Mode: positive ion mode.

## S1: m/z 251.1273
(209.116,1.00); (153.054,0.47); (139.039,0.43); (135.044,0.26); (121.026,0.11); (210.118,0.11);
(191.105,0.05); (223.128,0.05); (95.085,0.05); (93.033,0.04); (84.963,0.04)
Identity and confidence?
Ion C14H19O4+, likely [M+H]+ of C14H18O4; structure open. It comes off at 351 s.
Assigned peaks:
  93.033: C6H5O+
  95.085: C7H11+
  121.026: C7H5O2+
  135.044: C8H7O2+
  139.039: C7H7O3+
  153.054: C8H9O3+
  191.105: C12H15O2+
  209.116: C12H17O3+

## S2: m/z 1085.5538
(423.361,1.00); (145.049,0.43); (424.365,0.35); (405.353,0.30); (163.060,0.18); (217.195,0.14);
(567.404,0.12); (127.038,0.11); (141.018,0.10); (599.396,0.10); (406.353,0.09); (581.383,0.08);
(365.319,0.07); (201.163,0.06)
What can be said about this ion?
Likely CC1=C(O)C(=O)CC(OC2CC(C)(C)CC3C4=CCC5C6(C)CCC(OC7OC(C(=O)O)C(O)C(O)C7OC7OC(CO)C(O)C(O)C7OC7OC(CO)C(O)C(O)C7O)C(C)(CO)C6CCC5(C)C4(C)CCC23C)O1 or a close isomer (C54H84O22, [M+H]+). It comes off at 352 s.
Structure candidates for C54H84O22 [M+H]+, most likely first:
  CC1=C(O)C(=O)CC(OC2CC(C)(C)CC3C4=CCC5C6(C)CCC(OC7OC(C(=O)O)C(O)C(O)C7OC7OC(CO)C(O)C(O)C7OC7OC(CO)C(O)C(O)C7O)C(C)(CO)C6CCC5(C)C4(C)CCC23C)O1 0.70
  CC1=C(O)C(=O)CC(OC23CCC(C)(C)CC2C2=CCC4C5(C)CCC(OC6OC(C(=O)O)C(O)C(O)C6OC6OC(CO)C(O)C(O)C6OC6OC(CO)C(O)C(O)C6O)C(C)(CO)C5CCC4(C)C2(C)CC3C)O1 0.07
  something else 0.23
Assigned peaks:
  127.038: C6H7O3+
  141.018: C6H5O4+
  145.049: C6H9O4+
  163.060: C6H11O5+
  201.163: C15H21+
  217.195: C16H25+
  365.319: C27H41+
  423.361: C30H47O+

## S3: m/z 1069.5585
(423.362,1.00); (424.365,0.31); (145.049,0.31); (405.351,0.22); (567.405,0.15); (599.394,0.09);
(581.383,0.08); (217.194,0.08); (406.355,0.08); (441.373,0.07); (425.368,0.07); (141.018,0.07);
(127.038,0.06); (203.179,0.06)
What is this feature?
Likely Soyasaponin bg, CC1=C(O)C(=O)CC(OC2CC(C)(C)CC3C4=CCC5C6(C)CCC(OC7OC(C(=O)O)C(O)C(O)C7OC7OC(CO)C(O)C(O)C7OC7OC(C)C(O)C(O)C7O)C(C)(CO)C6CCC5(C)C4(C)CCC23C)O1 or a close isomer (C54H84O21, [M+H]+). It comes off at 355 s.
Structure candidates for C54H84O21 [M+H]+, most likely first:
  Soyasaponin bg, CC1=C(O)C(=O)CC(OC2CC(C)(C)CC3C4=CCC5C6(C)CCC(OC7OC(C(=O)O)C(O)C(O)C7OC7OC(CO)C(O)C(O)C7OC7OC(C)C(O)C(O)C7O)C(C)(CO)C6CCC5(C)C4(C)CCC23C)O1 0.72
  something else 0.28
Assigned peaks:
  127.038: C6H7O3+
  141.018: C6H5O4+
  145.049: C6H9O4+
  203.179: C15H23+
  217.194: C16H25+
  405.351: C30H45+
  423.362: C30H47O+
  441.373: C30H49O2+

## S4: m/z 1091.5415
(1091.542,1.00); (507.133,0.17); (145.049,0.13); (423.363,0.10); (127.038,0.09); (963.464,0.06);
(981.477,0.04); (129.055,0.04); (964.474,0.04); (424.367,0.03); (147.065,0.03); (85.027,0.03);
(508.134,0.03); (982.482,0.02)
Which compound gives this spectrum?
Likely Soyasaponin bg, CC1=C(O)C(=O)CC(OC2CC(C)(C)CC3C4=CCC5C6(C)CCC(OC7OC(C(=O)O)C(O)C(O)C7OC7OC(CO)C(O)C(O)C7OC7OC(C)C(O)C(O)C7O)C(C)(CO)C6CCC5(C)C4(C)CCC23C)O1 or a close isomer (C54H84O21, [M+Na]+). It comes off at 356 s.
Structure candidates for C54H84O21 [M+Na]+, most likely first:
  Soyasaponin bg, CC1=C(O)C(=O)CC(OC2CC(C)(C)CC3C4=CCC5C6(C)CCC(OC7OC(C(=O)O)C(O)C(O)C7OC7OC(CO)C(O)C(O)C7OC7OC(C)C(O)C(O)C7O)C(C)(CO)C6CCC5(C)C4(C)CCC23C)O1 0.48
  something else 0.52
Assigned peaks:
  127.038: C6H7O3+
  129.055: C6H9O3+
  145.049: C6H9O4+
  147.065: C6H11O4+
  423.363: C30H47O+
  1091.542: C54H84NaO21+ precursor

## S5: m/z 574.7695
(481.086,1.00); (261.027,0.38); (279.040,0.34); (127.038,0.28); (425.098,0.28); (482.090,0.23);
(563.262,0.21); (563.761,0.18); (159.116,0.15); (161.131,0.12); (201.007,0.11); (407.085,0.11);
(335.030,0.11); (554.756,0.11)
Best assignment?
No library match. No formula scored well. It comes off at 358 s.

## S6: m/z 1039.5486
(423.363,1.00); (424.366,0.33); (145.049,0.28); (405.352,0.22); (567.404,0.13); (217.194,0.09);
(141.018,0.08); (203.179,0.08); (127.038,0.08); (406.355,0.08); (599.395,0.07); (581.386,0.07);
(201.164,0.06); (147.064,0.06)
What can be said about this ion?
Likely 3-Rha(1-2)Ara(1-2)GluA-22-DDMP Soyasaponenol B (NMR), CC1=C(O)C(=O)CC(OC2CC(C)(C)CC3C4=CCC5C6(C)CCC(OC7OC(C(=O)O)C(O)C(O)C7OC7OCC(O)C(O)C7OC7OC(C)C(O)C(O)C7O)C(C)(CO)C6CCC5(C)C4(C)CCC23C)O1 or a close isomer (C53H82O20, [M+H]+). Likely class: Organooxygen compounds. It comes off at 362 s.
Structure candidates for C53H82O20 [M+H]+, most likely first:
  3-Rha(1-2)Ara(1-2)GluA-22-DDMP Soyasaponenol B (NMR), CC1=C(O)C(=O)CC(OC2CC(C)(C)CC3C4=CCC5C6(C)CCC(OC7OC(C(=O)O)C(O)C(O)C7OC7OCC(O)C(O)C7OC7OC(C)C(O)C(O)C7O)C(C)(CO)C6CCC5(C)C4(C)CCC23C)O1 0.80
  something else 0.20
Assigned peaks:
  127.038: C6H7O3+
  141.018: C6H5O4+
  145.049: C6H9O4+
  147.064: C6H11O4+
  201.164: C15H21+
  203.179: C15H23+
  217.194: C16H25+
  423.363: C30H47O+

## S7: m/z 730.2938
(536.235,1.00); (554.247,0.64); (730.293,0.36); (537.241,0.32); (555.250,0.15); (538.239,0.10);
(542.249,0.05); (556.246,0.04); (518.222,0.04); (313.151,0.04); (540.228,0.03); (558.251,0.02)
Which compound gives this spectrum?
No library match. Candidate ion formulas, none certain: C39H44N3O11+, score 0.10; C37H45N3NaO11+, score 0.08. It comes off at 365 s.

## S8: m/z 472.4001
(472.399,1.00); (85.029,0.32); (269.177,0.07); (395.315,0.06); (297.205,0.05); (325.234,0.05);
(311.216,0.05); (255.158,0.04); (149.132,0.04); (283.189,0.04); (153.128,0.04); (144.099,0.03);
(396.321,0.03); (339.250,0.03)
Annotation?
Best ion formula, uncertain: C27H54NO5+. Likely class: Fatty Acyls. It comes off at 373 s.
Assigned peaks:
  85.029: C4H5O2+
  149.132: C11H17+
  153.128: C10H17O+
  255.158: C14H23O4+
  395.315: C24H43O4+
  472.399: C27H54NO5+ precursor

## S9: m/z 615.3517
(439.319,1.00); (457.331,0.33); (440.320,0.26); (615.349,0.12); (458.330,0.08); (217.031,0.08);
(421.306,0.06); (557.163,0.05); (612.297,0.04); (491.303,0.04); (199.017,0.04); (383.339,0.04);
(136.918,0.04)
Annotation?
Ion C33H52NaO9+, likely [M+Na]+ of C33H52O9; structure open. Likely class: Steroids and steroid derivatives. It comes off at 378 s.
Structure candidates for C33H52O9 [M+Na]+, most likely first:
  C=C1CCC(O)CC1=CC=C1CCCC2(C)C1CCC2C(C)CCC(OC1OC(C(=O)O)C(O)C(O)C1O)C(C)(C)O 0.18
  something else 0.82

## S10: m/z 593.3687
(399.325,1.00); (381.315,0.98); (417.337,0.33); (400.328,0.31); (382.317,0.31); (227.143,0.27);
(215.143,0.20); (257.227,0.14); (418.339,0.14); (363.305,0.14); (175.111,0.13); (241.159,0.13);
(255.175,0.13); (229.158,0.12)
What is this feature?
Ion C33H53O9+, likely [M+H]+ of C33H52O9; structure open. It comes off at 378 s.
Assigned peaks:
  175.111: C12H15O+
  215.143: C15H19O+
  227.143: C16H19O+
  229.158: C16H21O+
  241.159: C17H21O+
  255.175: C18H23O+
  257.227: C19H29+
  363.305: C27H39+
  381.315: C27H41O+
  399.325: C27H43O2+
  417.337: C27H45O3+

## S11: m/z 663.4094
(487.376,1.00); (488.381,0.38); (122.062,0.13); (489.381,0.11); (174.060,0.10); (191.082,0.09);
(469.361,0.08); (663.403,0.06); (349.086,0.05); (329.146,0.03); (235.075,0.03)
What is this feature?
Ion C35H60NaO10+, likely [M+Na]+ of C35H60O10; structure open. Likely class: Steroids and steroid derivatives. It comes off at 387 s.
Assigned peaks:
  469.361: C29H50NaO3+
  663.403: C35H60NaO10+ precursor

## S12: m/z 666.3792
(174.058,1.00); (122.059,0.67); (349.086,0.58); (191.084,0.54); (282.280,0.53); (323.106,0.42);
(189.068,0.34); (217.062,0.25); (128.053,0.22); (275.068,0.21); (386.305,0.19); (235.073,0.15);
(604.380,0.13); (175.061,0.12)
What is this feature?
Best ion formula, uncertain: C34H56N3O8S+. It comes off at 390 s.
Assigned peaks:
  122.059: C7H8NO+
  128.053: C6H10NS+
  174.058: C7H12NO2S+
  282.280: C18H36NO+

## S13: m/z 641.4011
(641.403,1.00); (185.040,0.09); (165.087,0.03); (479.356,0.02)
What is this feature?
Ion C36H58NaO8+, likely [M+Na]+ of C36H58O8; structure open. This scan alone may not settle the call. It comes off at 398 s.
Structure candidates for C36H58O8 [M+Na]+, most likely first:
  CC1(C)CCC2(C(=O)OC3OC(CO)C(O)C(O)C3O)CCC3(C)C(=CCC4C5(C)CCC(O)C(C)(C)C5CCC43C)C2C1 0.07
  Clavaric acid, CC(CCC(O)C(C)(C)O)C1CCC2(C)C3=C(CCC12C)C1(C)CC(OC(=O)CC(C)(O)CC(=O)O)C(=O)C(C)(C)C1CC3 0.04
  something else 0.89
Assigned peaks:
  165.087: C8H14NaO2+
  185.040: C6H10NaO5+
  479.356: C25H51O8+
  641.403: C36H58NaO8+ precursor

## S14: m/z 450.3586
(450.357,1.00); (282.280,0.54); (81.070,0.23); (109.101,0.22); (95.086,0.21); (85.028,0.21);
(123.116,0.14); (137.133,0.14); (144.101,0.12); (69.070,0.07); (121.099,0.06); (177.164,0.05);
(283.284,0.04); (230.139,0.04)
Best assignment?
Best ion formula, uncertain: C27H48NO4+. It comes off at 413 s.
Assigned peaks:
  69.070: C5H9+
  81.070: C6H9+
  85.028: C4H5O2+
  95.086: C7H11+
  109.101: C8H13+
  121.099: C9H13+
  123.116: C9H15+
  137.133: C10H17+
  144.101: C7H14NO2+
  177.164: C13H21+
  230.139: C11H20NO4+
  282.280: C18H36NO+
  450.357: C27H48NO4+ precursor

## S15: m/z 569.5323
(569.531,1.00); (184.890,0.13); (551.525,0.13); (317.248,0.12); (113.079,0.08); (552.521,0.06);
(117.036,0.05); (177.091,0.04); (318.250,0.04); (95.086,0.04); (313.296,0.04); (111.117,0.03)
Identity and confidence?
Best ion formula, uncertain: C39H69O2+. This scan alone may not settle the call. It comes off at 518 s.

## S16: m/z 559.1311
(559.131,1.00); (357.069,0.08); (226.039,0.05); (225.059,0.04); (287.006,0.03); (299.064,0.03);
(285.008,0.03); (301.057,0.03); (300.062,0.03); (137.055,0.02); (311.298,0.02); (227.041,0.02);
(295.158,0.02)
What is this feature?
Likely siloxane background ion. This scan alone may not settle the call. It comes off at 521 s.

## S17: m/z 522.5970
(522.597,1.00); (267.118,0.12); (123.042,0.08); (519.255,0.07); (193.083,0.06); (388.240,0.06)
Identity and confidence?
Best ion formula, uncertain: C36H76N+. It comes off at 549 s.

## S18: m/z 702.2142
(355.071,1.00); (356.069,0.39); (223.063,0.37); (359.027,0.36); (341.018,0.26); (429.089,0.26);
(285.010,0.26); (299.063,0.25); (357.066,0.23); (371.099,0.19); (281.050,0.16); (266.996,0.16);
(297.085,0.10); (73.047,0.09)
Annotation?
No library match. Candidate ion formulas, none certain: C37H36NO13+, score 0.08. It comes off at 581 s.

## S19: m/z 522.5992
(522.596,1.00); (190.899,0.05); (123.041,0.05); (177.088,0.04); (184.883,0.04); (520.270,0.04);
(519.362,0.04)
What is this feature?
Best ion formula, uncertain: C36H76N+. This scan alone may not settle the call. It comes off at 595 s.

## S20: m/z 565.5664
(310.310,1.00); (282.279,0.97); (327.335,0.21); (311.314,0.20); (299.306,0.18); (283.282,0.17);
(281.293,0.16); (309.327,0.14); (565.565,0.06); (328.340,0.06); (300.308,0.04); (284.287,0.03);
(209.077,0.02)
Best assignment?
Likely N-[2-(hexadecanoylamino)ethyl]octadecanamide, CCCCCCCCCCCCCCCCCC(=O)NCCNC(=O)CCCCCCCCCCCCCCC or a close isomer (C36H72N2O2, [M+H]+). Likely class: Fatty Acyls. It comes off at 615 s.
Structure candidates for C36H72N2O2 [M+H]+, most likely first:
  N-[2-(hexadecanoylamino)ethyl]octadecanamide, CCCCCCCCCCCCCCCCCC(=O)NCCNC(=O)CCCCCCCCCCCCCCC 0.73
  something else 0.27
Assigned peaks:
  281.293: C18H37N2+
  282.279: C18H36NO+
  299.306: C18H39N2O+
  309.327: C20H41N2+
  310.310: C20H40NO+
  327.335: C20H43N2O+
  565.565: C36H73N2O2+ precursor

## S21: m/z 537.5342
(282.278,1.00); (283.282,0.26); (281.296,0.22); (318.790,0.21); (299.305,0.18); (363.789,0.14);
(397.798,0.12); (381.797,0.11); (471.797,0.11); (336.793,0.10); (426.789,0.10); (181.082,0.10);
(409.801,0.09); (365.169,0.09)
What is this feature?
Best ion formula, uncertain: C34H69N2O2+. It comes off at 616 s.
Structure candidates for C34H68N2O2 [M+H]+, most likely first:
  N-[2-(hexadecanoylamino)ethyl]hexadecanamide, CCCCCCCCCCCCCCCC(=O)NCCNC(=O)CCCCCCCCCCCCCCC 0.34
  something else 0.66
Assigned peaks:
  281.296: C18H37N2+
  282.278: C18H36NO+
  299.305: C18H39N2O+

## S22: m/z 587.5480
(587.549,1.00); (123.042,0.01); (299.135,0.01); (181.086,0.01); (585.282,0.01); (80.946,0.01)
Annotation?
Ion formula C36H72N2NaO2+; adduct and structure open. This ion alone may not settle the call. It comes off at 619 s.

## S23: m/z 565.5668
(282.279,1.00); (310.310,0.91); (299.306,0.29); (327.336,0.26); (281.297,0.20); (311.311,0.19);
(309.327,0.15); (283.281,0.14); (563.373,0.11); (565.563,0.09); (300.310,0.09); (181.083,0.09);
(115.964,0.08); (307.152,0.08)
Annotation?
Likely N-[2-(hexadecanoylamino)ethyl]octadecanamide, CCCCCCCCCCCCCCCCCC(=O)NCCNC(=O)CCCCCCCCCCCCCCC or a close isomer (C36H72N2O2, [M+H]+). It comes off at 648 s.
Structure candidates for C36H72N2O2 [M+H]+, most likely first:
  N-[2-(hexadecanoylamino)ethyl]octadecanamide, CCCCCCCCCCCCCCCCCC(=O)NCCNC(=O)CCCCCCCCCCCCCCC 0.72
  something else 0.28
Assigned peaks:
  282.279: C18H36NO+
  299.306: C18H39N2O+
  309.327: C20H41N2+
  310.310: C20H40NO+
  327.336: C20H43N2O+
  565.563: C36H73N2O2+ precursor

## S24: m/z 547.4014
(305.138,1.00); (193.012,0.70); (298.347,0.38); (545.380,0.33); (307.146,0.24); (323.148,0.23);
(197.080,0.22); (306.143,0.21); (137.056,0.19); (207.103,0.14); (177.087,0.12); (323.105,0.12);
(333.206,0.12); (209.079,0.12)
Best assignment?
Best ion formula, uncertain: C33H55O6+. Likely class: Benzene and substituted derivatives. It comes off at 659 s.
Structure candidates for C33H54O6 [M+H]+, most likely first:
  Tris(2-ethylhexyl)trimellitate, CCCCC(CC)COC(=O)c1ccc(C(=O)OCC(CC)CCCC)c(C(=O)OCC(CC)CCCC)c1 0.18
  trioctyl benzene-1,2,4-tricarboxylate, CCCCCCCCOC(=O)c1ccc(C(=O)OCCCCCCCC)c(C(=O)OCCCCCCCC)c1 0.11
  something else 0.71
Assigned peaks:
  193.012: C9H5O5+
  197.080: C10H13O4+
  209.079: C11H13O4+
  305.138: C17H21O5+
  323.148: C17H23O6+
  333.206: C20H29O4+

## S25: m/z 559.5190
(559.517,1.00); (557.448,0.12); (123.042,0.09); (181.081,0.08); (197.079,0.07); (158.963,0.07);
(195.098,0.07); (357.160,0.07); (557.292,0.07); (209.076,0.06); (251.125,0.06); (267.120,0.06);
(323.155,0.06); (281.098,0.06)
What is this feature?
Likely inorganic or metal-containing ion. This scan alone may not settle the call. It comes off at 695 s.

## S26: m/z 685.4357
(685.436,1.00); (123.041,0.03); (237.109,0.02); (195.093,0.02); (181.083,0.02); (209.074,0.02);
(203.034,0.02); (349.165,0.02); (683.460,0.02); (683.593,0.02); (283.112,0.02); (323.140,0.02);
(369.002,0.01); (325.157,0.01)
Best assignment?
Best ion formula, uncertain: C42H63NaO4P+. This ion alone may not settle the call. It comes off at 696 s.

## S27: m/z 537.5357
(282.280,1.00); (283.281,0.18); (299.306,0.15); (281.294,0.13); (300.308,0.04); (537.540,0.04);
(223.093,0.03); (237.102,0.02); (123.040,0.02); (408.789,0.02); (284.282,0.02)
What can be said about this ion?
[M+H]+ of C34H68N2O2; a weak lead is N-[2-(hexadecanoylamino)ethyl]hexadecanamide, CCCCCCCCCCCCCCCC(=O)NCCNC(=O)CCCCCCCCCCCCCCC or something close to it. It comes off at 700 s.
Structure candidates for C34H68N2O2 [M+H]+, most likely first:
  N-[2-(hexadecanoylamino)ethyl]hexadecanamide, CCCCCCCCCCCCCCCC(=O)NCCNC(=O)CCCCCCCCCCCCCCC 0.64
  something else 0.36
Assigned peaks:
  281.294: C18H37N2+
  282.280: C18H36NO+
  299.306: C18H39N2O+

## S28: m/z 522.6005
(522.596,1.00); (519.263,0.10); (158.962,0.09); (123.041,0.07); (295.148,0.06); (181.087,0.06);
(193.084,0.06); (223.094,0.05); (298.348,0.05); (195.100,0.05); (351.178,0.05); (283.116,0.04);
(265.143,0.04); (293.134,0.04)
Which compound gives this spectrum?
Best ion formula, uncertain: C36H76N+. This scan alone may not settle the call. It comes off at 705 s.

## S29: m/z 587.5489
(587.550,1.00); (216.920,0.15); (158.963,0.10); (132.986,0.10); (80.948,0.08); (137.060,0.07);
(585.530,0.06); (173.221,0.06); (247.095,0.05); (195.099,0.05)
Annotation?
Likely inorganic or metal-containing ion. This scan alone may not settle the call. It comes off at 723 s.

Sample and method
Sample origin: Acinonyx jubatus
Acquired on: maXis
This injection: method: C18 positive ESI maXis; treatment: original diet (Special Beef); material: feces; health: healthy
Study: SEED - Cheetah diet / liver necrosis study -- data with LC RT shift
